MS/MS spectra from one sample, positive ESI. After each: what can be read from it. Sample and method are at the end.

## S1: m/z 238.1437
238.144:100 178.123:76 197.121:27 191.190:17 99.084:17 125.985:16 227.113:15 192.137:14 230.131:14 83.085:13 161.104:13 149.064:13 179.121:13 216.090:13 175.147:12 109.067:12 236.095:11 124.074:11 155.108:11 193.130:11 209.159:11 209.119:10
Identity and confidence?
Ion formula probably C13H20NO3+. tR 4.9 min.

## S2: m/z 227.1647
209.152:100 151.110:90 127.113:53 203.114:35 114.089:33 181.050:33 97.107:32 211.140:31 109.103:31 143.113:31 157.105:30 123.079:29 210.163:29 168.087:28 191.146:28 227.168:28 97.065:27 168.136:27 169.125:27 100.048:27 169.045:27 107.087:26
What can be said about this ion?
Ion formula C13H23O3+; adduct and structure open. Some main peaks are unassigned, so the spectrum may be mixed. tR 4.9 min.

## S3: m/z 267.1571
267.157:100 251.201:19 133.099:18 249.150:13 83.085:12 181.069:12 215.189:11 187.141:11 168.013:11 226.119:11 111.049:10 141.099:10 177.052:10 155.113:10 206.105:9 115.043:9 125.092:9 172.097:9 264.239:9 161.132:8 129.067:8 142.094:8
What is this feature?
Ion formula C13H24NaO4+; adduct and structure open. This ion alone may not settle the call. tR 4.9 min.

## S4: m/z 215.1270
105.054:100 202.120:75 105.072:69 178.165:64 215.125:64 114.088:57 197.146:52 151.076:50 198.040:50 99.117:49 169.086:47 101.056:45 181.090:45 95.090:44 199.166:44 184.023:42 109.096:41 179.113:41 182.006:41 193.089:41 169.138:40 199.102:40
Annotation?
Low-mass fragments fit 105.054 C4H9O3+, 99.117 C7H15+. No formula scored well. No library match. tR 5.0 min.

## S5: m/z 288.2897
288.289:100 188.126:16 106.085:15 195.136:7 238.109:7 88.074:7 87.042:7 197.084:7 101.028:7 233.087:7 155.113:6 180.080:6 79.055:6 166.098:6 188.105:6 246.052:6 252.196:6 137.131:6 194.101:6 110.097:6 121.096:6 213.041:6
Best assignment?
Ion formula probably C17H38NO2+. tR 5.0 min.

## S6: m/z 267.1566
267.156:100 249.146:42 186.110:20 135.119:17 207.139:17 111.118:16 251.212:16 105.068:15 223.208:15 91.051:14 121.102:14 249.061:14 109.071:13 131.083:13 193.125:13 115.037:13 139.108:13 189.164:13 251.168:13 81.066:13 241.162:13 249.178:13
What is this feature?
Ion formula probably C13H24NaO4+. tR 5.0 min.

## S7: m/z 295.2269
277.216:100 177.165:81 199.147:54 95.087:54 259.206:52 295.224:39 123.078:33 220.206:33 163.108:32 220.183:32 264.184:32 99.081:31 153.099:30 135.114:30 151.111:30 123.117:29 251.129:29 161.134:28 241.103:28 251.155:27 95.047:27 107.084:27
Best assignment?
Ion formula C18H31O3+; adduct and structure open. Some main peaks are unassigned, so the spectrum may be mixed. tR 5.1 min.

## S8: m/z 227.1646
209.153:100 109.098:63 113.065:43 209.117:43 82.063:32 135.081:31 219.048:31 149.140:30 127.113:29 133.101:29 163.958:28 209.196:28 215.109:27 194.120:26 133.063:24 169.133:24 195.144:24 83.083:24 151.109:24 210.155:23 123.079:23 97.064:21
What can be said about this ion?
Ion formula C13H23O3+; adduct and structure open. Some main peaks are unassigned, so the spectrum may be mixed. tR 5.1 min.

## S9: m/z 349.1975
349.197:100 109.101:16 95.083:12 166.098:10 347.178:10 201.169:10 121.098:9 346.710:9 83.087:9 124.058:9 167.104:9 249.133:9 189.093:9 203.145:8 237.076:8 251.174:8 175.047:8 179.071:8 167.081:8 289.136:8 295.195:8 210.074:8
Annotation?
Ion formula probably C18H30NaO5+. This ion alone may not settle the call. tR 5.1 min.

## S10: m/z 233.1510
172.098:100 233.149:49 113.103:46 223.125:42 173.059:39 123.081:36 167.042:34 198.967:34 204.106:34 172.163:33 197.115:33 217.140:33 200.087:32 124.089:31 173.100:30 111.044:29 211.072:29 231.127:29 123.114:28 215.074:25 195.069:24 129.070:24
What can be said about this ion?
Low-mass fragments fit 123.081 C8H11O+. No formula scored well. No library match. tR 5.1 min.

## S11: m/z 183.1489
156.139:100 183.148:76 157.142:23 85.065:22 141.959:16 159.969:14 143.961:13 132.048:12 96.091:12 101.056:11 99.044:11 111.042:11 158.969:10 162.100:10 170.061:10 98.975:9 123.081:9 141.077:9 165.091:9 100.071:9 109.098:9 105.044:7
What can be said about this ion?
Mass differences fit HCN to 156.139. Low-mass fragments fit 156.139 C9H18NO+, 123.081 C8H11O+. No formula scored well. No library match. tR 5.1 min.

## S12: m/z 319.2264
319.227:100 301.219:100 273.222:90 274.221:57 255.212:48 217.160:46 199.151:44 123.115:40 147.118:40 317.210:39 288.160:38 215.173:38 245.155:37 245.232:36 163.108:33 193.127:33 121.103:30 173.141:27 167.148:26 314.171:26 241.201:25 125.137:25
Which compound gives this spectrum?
Likely formula C20H30O3 ([M+H]+, ion C20H31O3+). Some main peaks are unassigned, so the spectrum may be mixed. tR 5.1 min.

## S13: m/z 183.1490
156.139:100[C9H18NO+ (HCN lost)] 183.148:39[C10H19N2O+ precursor] 161.019:10 159.124:9 167.094:9 158.143:8 113.096:8[C7H13O+ (C3H6N2 lost)] 123.052:8 141.966:8 105.069:7[C8H9+ (C2H10N2O lost)] 168.082:7 125.057:7 157.152:7 179.002:7 155.068:6 165.095:6 163.089:6 115.979:6 141.105:6 180.107:6 125.083:6 132.979:5
What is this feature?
Likely formula C10H18N2O ([M+H]+, ion C10H19N2O+). This scan alone may not settle the call. tR 5.1 min.

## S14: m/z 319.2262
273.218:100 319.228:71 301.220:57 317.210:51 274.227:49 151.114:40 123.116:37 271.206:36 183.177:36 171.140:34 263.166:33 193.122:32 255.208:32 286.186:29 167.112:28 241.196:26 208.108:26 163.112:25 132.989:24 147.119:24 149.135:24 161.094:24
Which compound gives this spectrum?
Ion formula probably C20H31O3+. tR 5.1 min.

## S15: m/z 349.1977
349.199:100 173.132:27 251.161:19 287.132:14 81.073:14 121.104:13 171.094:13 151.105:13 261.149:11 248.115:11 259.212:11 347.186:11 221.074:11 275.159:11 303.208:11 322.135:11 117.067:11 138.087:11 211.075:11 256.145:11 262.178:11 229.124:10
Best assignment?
Ion formula probably C18H30NaO5+. This ion alone may not settle the call. tR 5.1 min.

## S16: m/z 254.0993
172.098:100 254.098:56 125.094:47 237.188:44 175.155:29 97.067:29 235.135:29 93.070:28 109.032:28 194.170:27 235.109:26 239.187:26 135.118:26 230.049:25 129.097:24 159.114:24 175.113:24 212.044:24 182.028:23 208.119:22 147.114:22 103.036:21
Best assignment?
Low-mass fragments fit 93.070 C7H9+. No formula scored well. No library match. tR 5.2 min.

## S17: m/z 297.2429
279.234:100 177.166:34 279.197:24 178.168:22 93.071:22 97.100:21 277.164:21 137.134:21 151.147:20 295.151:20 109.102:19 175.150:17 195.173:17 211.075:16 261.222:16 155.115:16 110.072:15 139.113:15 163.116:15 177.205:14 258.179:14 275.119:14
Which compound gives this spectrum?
Ion formula C18H33O3+; adduct and structure open. Some main peaks are unassigned, so the spectrum may be mixed. tR 5.2 min.

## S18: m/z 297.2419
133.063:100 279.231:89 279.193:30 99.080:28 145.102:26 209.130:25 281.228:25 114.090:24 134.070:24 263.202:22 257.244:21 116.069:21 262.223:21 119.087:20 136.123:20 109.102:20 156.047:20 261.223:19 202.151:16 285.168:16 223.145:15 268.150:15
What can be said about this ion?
Ion formula probably C18H33O3+. tR 5.2 min.

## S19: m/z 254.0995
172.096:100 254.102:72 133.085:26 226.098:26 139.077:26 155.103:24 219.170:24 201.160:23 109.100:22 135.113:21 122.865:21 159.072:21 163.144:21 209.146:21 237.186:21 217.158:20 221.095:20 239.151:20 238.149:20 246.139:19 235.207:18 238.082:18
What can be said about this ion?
No formula scored well. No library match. tR 5.3 min.

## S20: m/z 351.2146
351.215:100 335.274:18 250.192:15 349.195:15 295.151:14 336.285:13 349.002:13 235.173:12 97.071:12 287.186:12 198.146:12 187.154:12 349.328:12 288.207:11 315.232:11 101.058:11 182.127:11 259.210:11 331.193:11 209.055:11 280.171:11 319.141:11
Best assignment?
Ion formula probably C20H31O5+. This scan alone may not settle the call. Some main peaks are unassigned, so the spectrum may be mixed. tR 5.3 min.

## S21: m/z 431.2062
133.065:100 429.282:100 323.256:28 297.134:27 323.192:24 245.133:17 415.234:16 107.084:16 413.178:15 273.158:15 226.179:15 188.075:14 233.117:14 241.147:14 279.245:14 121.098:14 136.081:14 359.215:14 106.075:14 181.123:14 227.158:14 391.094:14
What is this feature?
Ion formula probably C24H31O7+. This scan alone may not settle the call. Some main peaks are unassigned, so the spectrum may be mixed. tR 5.3 min.

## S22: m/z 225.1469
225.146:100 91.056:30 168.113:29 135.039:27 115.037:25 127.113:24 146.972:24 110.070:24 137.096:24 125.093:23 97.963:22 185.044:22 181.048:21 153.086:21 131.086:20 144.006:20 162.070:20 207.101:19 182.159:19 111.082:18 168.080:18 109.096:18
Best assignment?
Low-mass fragments fit 127.113 C8H15O+. No formula scored well. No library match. tR 5.3 min.

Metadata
Listed for the study as a whole: Homo sapiens, environmental samples
MS platform: maXis
Preparation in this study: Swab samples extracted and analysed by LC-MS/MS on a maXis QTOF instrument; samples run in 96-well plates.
Material: house floor surface
Data set: Amazon skin and environmental samples
MassIVE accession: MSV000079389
